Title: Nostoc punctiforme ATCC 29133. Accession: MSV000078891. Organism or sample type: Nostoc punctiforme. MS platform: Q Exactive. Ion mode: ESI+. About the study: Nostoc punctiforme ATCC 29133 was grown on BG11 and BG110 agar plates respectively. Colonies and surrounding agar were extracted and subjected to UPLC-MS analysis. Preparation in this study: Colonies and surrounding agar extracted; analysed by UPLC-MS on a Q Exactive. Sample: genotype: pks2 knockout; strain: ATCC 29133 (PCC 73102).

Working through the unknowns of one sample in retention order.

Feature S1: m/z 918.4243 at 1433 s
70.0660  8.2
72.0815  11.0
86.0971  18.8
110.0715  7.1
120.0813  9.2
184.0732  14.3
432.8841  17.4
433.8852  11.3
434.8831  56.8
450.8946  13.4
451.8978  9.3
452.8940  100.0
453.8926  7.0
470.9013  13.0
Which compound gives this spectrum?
By mass alone: 110.0715 C5H8N3+, 86.0971 C5H12N+, 72.0815 C4H10N+, 70.0660 C4H8N+.

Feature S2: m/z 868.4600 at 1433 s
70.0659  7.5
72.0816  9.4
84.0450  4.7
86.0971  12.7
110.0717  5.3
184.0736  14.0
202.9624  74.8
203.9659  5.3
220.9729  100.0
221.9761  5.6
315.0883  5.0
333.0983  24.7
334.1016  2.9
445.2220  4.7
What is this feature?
By mass alone: 110.0717 C5H8N3+, 86.0971 C5H12N+, 72.0816 C4H10N+, 70.0659 C4H8N+.

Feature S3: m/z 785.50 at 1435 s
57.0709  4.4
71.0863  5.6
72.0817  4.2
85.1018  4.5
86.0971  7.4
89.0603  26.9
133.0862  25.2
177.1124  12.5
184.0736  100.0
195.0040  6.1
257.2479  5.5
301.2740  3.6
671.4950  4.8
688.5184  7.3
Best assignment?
By mass alone: 133.0862 C6H13O3+, 89.0603 C4H9O2+, 86.0971 C5H12N+, 71.0863 C5H11+.

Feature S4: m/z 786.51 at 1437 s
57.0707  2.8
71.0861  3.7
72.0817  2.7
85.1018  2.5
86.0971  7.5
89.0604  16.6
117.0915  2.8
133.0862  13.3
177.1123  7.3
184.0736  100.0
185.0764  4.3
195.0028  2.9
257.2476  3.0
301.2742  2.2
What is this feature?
By mass alone: 133.0862 C6H13O3+, 89.0604 C4H9O2+, 86.0971 C5H12N+.

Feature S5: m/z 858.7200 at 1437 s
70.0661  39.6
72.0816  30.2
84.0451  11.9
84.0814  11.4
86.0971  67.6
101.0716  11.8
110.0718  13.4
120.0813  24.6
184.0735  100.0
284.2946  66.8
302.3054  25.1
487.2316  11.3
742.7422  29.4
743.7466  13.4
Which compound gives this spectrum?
By mass alone: 101.0716 C4H9N2O+, 86.0971 C5H12N+, 84.0814 C5H10N+, 84.0451 C4H6NO+, 72.0816 C4H10N+.

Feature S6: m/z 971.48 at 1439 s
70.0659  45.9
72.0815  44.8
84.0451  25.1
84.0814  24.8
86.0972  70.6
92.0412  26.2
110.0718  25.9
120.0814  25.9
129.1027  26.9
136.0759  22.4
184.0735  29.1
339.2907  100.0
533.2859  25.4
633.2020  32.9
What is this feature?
By mass alone: 136.0759 C8H10NO+, 86.0972 C5H12N+, 84.0814 C5H10N+, 84.0451 C4H6NO+, 72.0815 C4H10N+, 70.0659 C4H8N+.

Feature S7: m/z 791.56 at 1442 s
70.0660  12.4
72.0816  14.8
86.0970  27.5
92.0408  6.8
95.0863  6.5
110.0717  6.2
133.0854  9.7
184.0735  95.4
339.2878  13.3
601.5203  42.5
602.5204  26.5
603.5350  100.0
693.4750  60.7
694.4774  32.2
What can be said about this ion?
By mass alone: 110.0717 C5H8N3+, 95.0863 C7H11+, 86.0970 C5H12N+, 72.0816 C4H10N+, 70.0660 C4H8N+.

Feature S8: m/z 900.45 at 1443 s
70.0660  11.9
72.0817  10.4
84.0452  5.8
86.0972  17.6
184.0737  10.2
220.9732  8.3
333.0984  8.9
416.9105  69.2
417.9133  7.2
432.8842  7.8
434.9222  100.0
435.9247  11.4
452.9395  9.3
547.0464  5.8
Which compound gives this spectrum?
By mass alone: 86.0972 C5H12N+, 84.0452 C4H6NO+, 72.0817 C4H10N+, 70.0660 C4H8N+.
